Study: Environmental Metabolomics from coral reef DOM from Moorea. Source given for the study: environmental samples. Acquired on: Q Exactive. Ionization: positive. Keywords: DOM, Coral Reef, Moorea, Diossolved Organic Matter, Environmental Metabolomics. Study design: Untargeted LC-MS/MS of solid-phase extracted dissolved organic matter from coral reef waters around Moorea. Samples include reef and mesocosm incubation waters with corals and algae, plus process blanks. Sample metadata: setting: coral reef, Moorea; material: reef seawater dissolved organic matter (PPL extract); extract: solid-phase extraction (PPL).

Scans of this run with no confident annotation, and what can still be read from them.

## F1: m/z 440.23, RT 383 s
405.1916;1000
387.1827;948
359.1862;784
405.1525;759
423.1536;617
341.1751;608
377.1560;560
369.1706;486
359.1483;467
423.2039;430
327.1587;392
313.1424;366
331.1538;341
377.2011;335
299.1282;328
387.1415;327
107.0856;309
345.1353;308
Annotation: By mass alone: 107.0856 C8H11+.

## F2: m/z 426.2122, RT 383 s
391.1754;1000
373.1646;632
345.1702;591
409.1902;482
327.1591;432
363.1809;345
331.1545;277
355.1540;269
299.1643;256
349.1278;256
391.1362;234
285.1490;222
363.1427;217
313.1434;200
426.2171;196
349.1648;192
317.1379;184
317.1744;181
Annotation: No confident match or formula.

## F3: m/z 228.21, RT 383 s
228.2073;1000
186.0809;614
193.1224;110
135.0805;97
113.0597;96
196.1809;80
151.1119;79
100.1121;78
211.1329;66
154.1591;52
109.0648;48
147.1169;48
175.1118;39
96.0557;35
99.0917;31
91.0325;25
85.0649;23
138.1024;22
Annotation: Unassigned.

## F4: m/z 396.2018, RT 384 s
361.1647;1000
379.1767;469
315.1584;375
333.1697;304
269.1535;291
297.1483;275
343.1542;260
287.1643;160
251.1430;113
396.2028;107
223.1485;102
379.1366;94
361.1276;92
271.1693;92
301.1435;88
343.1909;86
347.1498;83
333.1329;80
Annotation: Unassigned.

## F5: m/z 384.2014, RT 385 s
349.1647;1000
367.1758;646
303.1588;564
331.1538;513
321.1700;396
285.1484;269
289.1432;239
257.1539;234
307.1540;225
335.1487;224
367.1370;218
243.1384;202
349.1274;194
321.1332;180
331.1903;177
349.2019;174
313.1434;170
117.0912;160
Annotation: By mass alone: 117.0912 C6H13O2+.

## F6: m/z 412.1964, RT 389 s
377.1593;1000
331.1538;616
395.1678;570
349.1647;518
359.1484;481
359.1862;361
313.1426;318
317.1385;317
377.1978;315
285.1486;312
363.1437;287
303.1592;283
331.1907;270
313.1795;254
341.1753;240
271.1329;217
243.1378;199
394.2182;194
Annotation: Not annotated.

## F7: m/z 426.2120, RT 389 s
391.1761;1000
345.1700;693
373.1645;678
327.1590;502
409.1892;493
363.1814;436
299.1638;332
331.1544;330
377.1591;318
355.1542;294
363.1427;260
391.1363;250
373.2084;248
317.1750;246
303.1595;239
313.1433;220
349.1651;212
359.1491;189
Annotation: No annotation.

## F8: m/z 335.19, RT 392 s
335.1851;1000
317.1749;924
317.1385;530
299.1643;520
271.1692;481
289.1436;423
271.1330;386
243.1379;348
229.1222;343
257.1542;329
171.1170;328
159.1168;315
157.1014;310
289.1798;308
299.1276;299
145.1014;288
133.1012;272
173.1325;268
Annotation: Likely calcium adduct ion: CaC18H31O3+.
